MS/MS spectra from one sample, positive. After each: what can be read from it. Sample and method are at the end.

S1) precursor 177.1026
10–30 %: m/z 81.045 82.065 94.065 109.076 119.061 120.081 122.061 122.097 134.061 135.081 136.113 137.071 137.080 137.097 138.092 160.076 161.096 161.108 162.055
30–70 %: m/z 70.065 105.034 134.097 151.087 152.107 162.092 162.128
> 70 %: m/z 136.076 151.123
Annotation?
Tentative composition C10H13N2O+. This scan alone may not settle the call. tR 2.3 min.
Fragment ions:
  70.065 C4H8N+
  81.045 C4H5N2+
  82.065 C5H8N+
  94.065 C6H8N+
  105.034 C7H5O+
  109.076 C6H9N2+
  119.061 C7H7N2+
  120.081 C8H10N+
  122.061 C7H8NO+
  122.097 C8H12N+
  134.061 C8H8NO+
  134.097 C9H12N+
  135.081 C9H11O+
  136.076 C8H10NO+
  137.071 C7H9N2O+
  137.097 C9H13O+
  138.092 C8H12NO+
  151.087 C8H11N2O+
  160.076 C10H10NO+

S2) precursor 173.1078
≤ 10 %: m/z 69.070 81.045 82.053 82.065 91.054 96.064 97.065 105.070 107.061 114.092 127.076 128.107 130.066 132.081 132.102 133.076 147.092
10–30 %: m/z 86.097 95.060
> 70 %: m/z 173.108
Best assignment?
Tentative composition C11H13N2+. tR 2.4 min.

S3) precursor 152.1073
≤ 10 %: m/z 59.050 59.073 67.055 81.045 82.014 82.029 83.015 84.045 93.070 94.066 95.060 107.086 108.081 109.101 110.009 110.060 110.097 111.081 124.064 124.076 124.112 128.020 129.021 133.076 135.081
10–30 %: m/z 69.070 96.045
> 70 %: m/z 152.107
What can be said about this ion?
Tentative composition C9H14NO+. tR 2.4 min.
Fragment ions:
  59.050 C3H7O+
  67.055 C5H7+
  69.070 C5H9+
  82.029 C4H4NO+
  84.045 C4H6NO+
  93.070 C7H9+
  94.066 C6H8N+
  96.045 C5H6NO+
  107.086 C8H11+
  108.081 C7H10N+
  109.101 C8H13+
  110.060 C6H8NO+
  110.097 C7H12N+
  111.081 C7H11O+
  124.076 C7H10NO+
  124.112 C8H14N+
  135.081 C9H11O+
  152.107 C9H14NO+ precursor

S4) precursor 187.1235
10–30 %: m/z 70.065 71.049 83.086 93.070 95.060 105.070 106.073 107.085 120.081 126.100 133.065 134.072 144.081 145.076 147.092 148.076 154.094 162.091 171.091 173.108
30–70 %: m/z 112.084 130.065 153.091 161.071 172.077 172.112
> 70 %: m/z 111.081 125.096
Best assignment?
Tentative composition C12H15N2+. This spectrum alone may not be enough to confirm it. Much of the strong signal is not assigned to this ion. tR 2.4 min.

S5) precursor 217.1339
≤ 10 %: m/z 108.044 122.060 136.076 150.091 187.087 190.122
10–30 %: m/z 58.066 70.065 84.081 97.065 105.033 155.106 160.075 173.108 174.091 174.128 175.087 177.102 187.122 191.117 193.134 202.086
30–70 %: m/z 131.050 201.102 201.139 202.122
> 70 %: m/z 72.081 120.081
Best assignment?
Tentative composition C13H17N2O+. tR 2.4 min.
Fragment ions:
  58.066 C3H8N+
  70.065 C4H8N+
  72.081 C4H10N+
  84.081 C5H10N+
  97.065 C6H9O+
  105.033 C7H5O+
  108.044 C6H6NO+
  120.081 C8H10N+
  122.060 C7H8NO+
  131.050 C9H7O+
  136.076 C8H10NO+
  150.091 C9H12NO+
  160.075 C10H10NO+
  173.108 C11H13N2+
  174.091 C11H12NO+
  174.128 C12H16N+
  175.087 C10H11N2O+
  177.102 C10H13N2O+
  187.087 C11H11N2O+
  190.122 C12H16NO+
  201.102 C12H13N2O+

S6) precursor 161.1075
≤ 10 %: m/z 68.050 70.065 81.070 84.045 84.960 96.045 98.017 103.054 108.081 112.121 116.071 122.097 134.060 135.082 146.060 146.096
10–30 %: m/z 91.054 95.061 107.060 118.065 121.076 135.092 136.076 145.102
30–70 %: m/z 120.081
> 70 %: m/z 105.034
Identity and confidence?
Tentative composition C10H13N2+. This scan alone may not settle the call. Much of the strong signal is not assigned to this ion. tR 2.4 min.

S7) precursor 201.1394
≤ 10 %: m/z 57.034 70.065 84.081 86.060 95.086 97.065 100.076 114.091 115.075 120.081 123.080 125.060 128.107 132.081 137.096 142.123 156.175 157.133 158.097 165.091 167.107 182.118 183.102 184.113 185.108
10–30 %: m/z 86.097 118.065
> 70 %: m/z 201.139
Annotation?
Tentative composition C13H17N2+. This scan alone may not settle the call. tR 2.5 min.
Fragment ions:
  70.065 C4H8N+
  84.081 C5H10N+
  86.097 C5H12N+
  95.086 C7H11+
  118.065 C8H8N+
  120.081 C8H10N+
  132.081 C9H10N+
  158.097 C11H12N+
  184.113 C13H14N+
  185.108 C12H13N2+
  201.139 C13H17N2+ precursor

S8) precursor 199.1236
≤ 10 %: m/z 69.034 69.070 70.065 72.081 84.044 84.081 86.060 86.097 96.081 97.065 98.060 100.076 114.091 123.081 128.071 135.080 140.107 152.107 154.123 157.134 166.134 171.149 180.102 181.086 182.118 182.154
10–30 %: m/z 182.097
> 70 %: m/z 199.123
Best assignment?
Tentative composition C13H15N2+. This ion alone may not settle the call. tR 2.5 min.

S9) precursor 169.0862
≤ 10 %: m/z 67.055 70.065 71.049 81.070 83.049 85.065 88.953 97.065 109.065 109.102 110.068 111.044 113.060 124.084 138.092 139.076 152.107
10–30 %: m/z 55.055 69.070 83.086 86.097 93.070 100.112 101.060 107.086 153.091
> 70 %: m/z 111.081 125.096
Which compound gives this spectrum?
Precursor loses CO2 to 125.096, C3H2O3 to 83.086. By mass alone: 153.091 C9H13O2+, 125.096 C8H13O+, 111.081 C7H11O+, 111.044 C6H7O2+, 109.102 C8H13+, 107.086 C8H11+, 101.060 C5H9O2+, 97.065 C6H9O+, 93.070 C7H9+, 83.086 C6H11+, 71.049 C4H7O+, 69.070 C5H9+, 67.055 C5H7+, 55.055 C4H7+. tR 2.5 min.

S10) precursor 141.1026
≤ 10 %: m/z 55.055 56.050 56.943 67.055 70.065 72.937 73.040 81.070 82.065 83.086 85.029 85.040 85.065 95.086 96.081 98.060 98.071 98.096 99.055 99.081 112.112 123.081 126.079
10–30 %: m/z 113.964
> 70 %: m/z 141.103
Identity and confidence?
Likely formula C7H12N2O ([M+H]+, ion C7H13N2O+). tR 2.5 min.

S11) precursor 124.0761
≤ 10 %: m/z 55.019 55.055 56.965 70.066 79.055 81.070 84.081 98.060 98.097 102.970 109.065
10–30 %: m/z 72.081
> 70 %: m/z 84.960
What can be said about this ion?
Tentative composition C7H10NO+. This scan alone may not settle the call. Much of the strong signal is not assigned to this ion. tR 2.5 min.

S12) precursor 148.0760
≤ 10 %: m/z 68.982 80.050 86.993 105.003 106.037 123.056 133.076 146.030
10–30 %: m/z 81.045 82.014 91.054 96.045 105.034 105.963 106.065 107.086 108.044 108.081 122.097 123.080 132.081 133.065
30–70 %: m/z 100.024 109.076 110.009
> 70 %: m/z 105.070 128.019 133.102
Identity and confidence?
Tentative composition C9H10NO+. This scan alone may not settle the call. Much of the strong signal is not assigned to this ion. tR 2.5 min.

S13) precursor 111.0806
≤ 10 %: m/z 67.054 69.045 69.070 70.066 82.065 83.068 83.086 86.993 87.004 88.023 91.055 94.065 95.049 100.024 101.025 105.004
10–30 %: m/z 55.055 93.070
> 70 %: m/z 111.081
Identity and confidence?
Precursor loses H2O to 93.070, CO to 83.086, C2H2O to 69.070. By mass alone: 95.049 C6H7O+, 93.070 C7H9+, 83.086 C6H11+, 82.065 C5H8N+, 70.066 C4H8N+, 69.070 C5H9+, 69.045 C3H5N2+, 67.054 C5H7+, 55.055 C4H7+. Commonly read as 70.066 (proline immonium), though other structures fit. tR 2.6 min.

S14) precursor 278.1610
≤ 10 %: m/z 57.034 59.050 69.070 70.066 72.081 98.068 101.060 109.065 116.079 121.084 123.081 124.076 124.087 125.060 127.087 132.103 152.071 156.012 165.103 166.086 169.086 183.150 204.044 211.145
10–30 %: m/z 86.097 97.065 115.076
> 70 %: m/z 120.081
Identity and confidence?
Tentative composition C12H24NO6+. This scan alone may not settle the call. tR 2.6 min.
Fragment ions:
  97.065 C6H9O+
  115.076 C6H11O2+
  125.060 C7H9O2+

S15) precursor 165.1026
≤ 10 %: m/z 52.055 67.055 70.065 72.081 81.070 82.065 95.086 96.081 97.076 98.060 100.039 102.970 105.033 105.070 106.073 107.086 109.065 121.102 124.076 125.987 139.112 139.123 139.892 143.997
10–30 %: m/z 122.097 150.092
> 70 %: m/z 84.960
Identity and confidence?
Composition C9H13N2O+; not identified further. This scan alone may not settle the call. Much of the strong signal is not assigned to this ion. tR 2.6 min.

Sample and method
Source: Homo sapiens
Acquired on: Q Exactive
Preparation in this study: Teeth powdered, extracted with MeOH:H2O:EtOAc (1:1:1) with internal standard, dried, resuspended in MeOH:H2O; Vanquish UHPLC C18 column, Q Exactive, positive mode DDA.
Run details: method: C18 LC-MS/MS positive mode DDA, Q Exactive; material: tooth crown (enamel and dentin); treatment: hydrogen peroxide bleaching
Data set: phase 3 300 human teeth samples
Accession: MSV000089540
